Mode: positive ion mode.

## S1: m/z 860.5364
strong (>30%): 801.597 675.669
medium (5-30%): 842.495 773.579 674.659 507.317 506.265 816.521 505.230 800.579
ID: Best ion formula, uncertain: C48H79NO10P+. Another ion of the same compound would help confirm this. Some main peaks are unassigned, so the spectrum may be mixed. Retention time: 34.4 min.

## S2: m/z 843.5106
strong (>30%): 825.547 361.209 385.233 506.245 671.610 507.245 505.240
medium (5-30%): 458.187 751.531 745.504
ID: Best ion formula, uncertain: C48H76O10P+. Another ion of the same compound would help confirm this. Retention time: 34.4 min.

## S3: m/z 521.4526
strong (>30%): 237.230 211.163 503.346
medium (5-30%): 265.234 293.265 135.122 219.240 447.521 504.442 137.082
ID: Composition C33H61O4+; not identified further. A better scan would help confirm this. Some main peaks are unassigned, so the spectrum may be mixed. Retention time: 34.5 min.

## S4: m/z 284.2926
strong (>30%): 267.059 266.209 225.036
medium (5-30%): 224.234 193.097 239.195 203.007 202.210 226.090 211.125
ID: Best ion formula, uncertain: C18H38NO+. Some main peaks are unassigned, so the spectrum may be mixed. Retention time: 34.9 min.

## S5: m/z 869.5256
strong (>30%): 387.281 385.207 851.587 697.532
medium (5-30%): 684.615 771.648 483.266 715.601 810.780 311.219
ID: Best ion formula, uncertain: C50H78O10P+. Another ion of the same compound would help confirm this. Retention time: 35.3 min.

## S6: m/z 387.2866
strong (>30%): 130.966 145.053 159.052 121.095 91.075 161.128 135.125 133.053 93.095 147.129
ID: Composition C25H39O3+; not identified further. A better scan would help confirm this. Some main peaks are unassigned, so the spectrum may be mixed. Retention time: 35.3 min.

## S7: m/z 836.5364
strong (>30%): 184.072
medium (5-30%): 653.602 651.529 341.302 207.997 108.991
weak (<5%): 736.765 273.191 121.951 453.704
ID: Best ion formula, uncertain: C46H79NO10P+. Another ion of the same compound would help confirm this. Confidence 0.68. Retention time: 35.3 min.
Peak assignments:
  184.072 = C5H15NO4P+

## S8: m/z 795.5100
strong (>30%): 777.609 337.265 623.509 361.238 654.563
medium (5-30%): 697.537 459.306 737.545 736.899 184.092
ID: Best ion formula, uncertain: C44H76O10P+. Retention time: 35.3 min.

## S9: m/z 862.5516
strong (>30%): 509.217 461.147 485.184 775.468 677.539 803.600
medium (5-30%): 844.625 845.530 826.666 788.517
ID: Best ion formula, uncertain: C48H81NO10P+. Confidence 0.53. Retention time: 35.4 min.
Peak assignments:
  845.530 = C48H78O10P+ (loss of NH3)
  788.517 = C45H75NO8P+ (loss of C3H6O2)
  509.217 = C25H36NO8P+•
  461.147 = C27H26O5P+

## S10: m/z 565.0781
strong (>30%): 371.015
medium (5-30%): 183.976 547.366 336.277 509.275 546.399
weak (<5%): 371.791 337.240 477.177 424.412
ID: Tentatively dTDP-D-glucose, Cc1cn(C2CC(O)C(COP(=O)(O)OP(=O)(O)OC3OC(CO)C(O)C(O)C3O)O2)c(=O)[nH]c1=O or a related isomer (C16H26N2O16P2, [M+H]+). Confidence 0.55. Retention time: 35.4 min.
Possible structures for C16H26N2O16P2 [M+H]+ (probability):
  dTDP-D-glucose, Cc1cn(C2CC(O)C(COP(=O)(O)OP(=O)(O)OC3OC(CO)C(O)C(O)C3O)O2)c(=O)[nH]c1=O 33%
  not listed 67%
Peak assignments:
  371.015 = C14H12O10P+ (loss of C2H15N2O6P)

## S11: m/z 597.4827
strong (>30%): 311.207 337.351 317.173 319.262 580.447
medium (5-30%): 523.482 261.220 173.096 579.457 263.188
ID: Best ion formula, uncertain: C39H65O4+. Some main peaks are unassigned, so the spectrum may be mixed. Retention time: 35.4 min.

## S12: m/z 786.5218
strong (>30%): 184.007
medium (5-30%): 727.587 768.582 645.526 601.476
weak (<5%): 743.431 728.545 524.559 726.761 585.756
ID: Best ion formula, uncertain: C42H77NO10P+. Retention time: 35.4 min.

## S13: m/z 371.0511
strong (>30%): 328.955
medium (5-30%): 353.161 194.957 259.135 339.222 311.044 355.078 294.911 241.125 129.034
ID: Reads as metal adduct ion. A better scan would help confirm this. Confidence 0.76. Retention time: 35.5 min.

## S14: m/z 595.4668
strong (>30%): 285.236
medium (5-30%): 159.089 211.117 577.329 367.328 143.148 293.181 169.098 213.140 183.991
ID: Composition C39H63O4+; not identified further. A better scan would help confirm this. Some main peaks are unassigned, so the spectrum may be mixed. Retention time: 35.6 min.

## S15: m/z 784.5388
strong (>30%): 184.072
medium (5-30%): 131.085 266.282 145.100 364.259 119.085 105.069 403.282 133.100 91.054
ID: Low-mass fragments fit 145.100 C11H13+, 133.100 C10H13+, 131.085 C10H11+, 119.085 C9H11+, 105.069 C8H9+, 91.054 C7H7+. No confident formula. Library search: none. Retention time: 36.1 min.

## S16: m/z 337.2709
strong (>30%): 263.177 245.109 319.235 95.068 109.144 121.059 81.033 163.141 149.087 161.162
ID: Composition C21H37O3+; not identified further. A better scan would help confirm this. Some main peaks are unassigned, so the spectrum may be mixed. Retention time: 36.1 min.

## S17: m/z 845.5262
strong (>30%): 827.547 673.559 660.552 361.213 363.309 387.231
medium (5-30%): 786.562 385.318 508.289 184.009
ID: Best ion formula, uncertain: C48H78O10P+. Another ion of the same compound would help confirm this. Retention time: 36.2 min.

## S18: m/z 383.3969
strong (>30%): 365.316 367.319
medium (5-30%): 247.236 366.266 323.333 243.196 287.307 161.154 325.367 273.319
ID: No confident formula. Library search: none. Retention time: 36.4 min.

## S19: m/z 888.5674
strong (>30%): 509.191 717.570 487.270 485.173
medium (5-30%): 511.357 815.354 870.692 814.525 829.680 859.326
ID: Best ion formula, uncertain: C50H83NO10P+. Confidence 0.57. Retention time: 36.5 min.
Peak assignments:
  509.191 = C25H34O9P+
  487.270 = C31H37NO4+•

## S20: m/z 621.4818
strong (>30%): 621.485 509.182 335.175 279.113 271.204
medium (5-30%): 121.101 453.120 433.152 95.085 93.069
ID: Low-mass fragments fit 121.101 C9H13+, 95.085 C7H11+, 93.069 C7H9+. No confident formula. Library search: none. Retention time: 36.6 min.

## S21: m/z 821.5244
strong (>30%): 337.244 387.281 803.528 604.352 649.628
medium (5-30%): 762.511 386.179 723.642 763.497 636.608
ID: Best ion formula, uncertain: C46H78O10P+. Another ion of the same compound would help confirm this. Retention time: 36.7 min.

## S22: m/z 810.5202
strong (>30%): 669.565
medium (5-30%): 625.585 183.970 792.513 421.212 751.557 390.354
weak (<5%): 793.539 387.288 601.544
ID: Composition C44H77NO10P+; not identified further. A better scan would help confirm this. Retention time: 36.8 min.

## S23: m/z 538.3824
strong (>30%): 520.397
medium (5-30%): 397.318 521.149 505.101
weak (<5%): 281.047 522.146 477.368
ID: Composition C27H57NO7P+; not identified further. A better scan would help confirm this. Some main peaks are unassigned, so the spectrum may be mixed. Retention time: 36.9 min.

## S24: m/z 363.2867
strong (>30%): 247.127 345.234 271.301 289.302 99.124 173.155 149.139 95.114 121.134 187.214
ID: Composition C23H39O3+; not identified further. A better scan would help confirm this. Some main peaks are unassigned, so the spectrum may be mixed. Retention time: 37.0 min.

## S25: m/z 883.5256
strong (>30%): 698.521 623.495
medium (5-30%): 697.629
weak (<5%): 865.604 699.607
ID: Tentatively the lipid PI 38:6 (C47H79O13P, [M+H]+). Confidence 0.68. Retention time: 37.4 min.
Peak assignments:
  698.521 = C40H75O7P+•

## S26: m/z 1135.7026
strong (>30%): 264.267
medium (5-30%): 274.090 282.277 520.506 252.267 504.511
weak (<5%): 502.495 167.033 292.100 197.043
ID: Tentatively GM3 d18:1/16:0, CCCCCCCCCCCCCC=CC(O)C(COC1OC(CO)C(OC2OC(CO)C(O)C(OC3(C(=O)O)CC(O)C(NC(C)=O)C(C(O)C(O)CO)O3)C2O)C(O)C1O)NC(=O)CCCCCCCCCCCCCCC or a related isomer (C57H104N2O21, [M+H-H2O]+). Confidence 0.51. Retention time: 37.7 min.
Possible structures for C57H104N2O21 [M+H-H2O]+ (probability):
  GM3 d18:1/16:0, CCCCCCCCCCCCCC=CC(O)C(COC1OC(CO)C(OC2OC(CO)C(O)C(OC3(C(=O)O)CC(O)C(NC(C)=O)C(C(O)C(O)CO)O3)C2O)C(O)C1O)NC(=O)CCCCCCCCCCCCCCC 30%
  not listed 70%
Peak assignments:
  504.511 = C34H66NO+
  502.495 = C34H64NO+
  282.277 = C18H36NO+
  274.090 = C11H16NO7+
  264.267 = C18H34N+
  252.267 = C17H34N+

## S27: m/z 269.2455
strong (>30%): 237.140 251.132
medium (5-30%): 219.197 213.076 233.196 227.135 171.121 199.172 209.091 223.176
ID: Composition C17H33O2+; not identified further. A better scan would help confirm this. Some main peaks are unassigned, so the spectrum may be mixed. Retention time: 37.8 min.

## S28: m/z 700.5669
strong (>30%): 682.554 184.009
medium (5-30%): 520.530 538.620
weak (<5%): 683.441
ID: Best ion formula, uncertain: C40H78NO8+. Retention time: 38.1 min.

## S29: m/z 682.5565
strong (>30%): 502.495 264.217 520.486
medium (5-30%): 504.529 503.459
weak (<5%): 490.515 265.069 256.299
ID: Probably HexCer 34:1;O2, C40H77NO8, as [M+H-H2O]+. A better scan would help confirm this. Confidence 0.75. Retention time: 38.1 min.
Peak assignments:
  520.486 = C37H62N+ (loss of C3H14O7)
  503.459 = C37H59+ (loss of C3H17NO7)
  502.495 = C34H64NO+ (loss of C6H12O6)

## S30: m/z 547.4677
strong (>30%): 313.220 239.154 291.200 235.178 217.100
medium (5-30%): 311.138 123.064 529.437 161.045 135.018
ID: Composition C35H63O4+; not identified further. A better scan would help confirm this. Some main peaks are unassigned, so the spectrum may be mixed. Retention time: 38.3 min.

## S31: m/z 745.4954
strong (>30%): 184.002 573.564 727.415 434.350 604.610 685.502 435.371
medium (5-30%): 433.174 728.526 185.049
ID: Best ion formula, uncertain: C40H74O10P+. Another ion of the same compound would help confirm this. Retention time: 38.5 min.

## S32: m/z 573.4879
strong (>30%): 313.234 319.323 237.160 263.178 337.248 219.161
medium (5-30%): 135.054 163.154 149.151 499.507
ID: Low-mass fragments fit 163.154 C6H19N4O+. No confident formula. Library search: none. Retention time: 38.6 min.

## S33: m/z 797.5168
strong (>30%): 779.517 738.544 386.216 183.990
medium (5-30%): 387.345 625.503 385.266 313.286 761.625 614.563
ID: Best ion formula, uncertain: C44H76O10P+. What was isolated is the M+2 isotope of that ion. Retention time: 38.9 min.

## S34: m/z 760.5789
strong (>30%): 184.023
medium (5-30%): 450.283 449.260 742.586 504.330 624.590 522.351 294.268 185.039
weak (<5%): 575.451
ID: Probably PC 34:1, C42H82NO8P, as [M+H]+. A better scan would help confirm this. Confidence 0.73. Retention time: 39.1 min.
Peak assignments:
  624.590 = C39H78NO4+ (loss of C3H5O4P)
  522.351 = C26H53NO7P+
  184.023 = C7H6NO5+

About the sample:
Species: Mus musculus
Preparation in this study: Modified Folch chloroform-methanol-water extraction; lipid layer in methanol; nanoUPLC HSS T3 column, 90 min gradient; Velos Orbitrap, HCD and CID, positive mode.
Sample: material: lung; method: LC-MS/MS lipidomics, HSS T3 column, Velos Orbitrap, positive mode; strain: C57BL/6J
Study: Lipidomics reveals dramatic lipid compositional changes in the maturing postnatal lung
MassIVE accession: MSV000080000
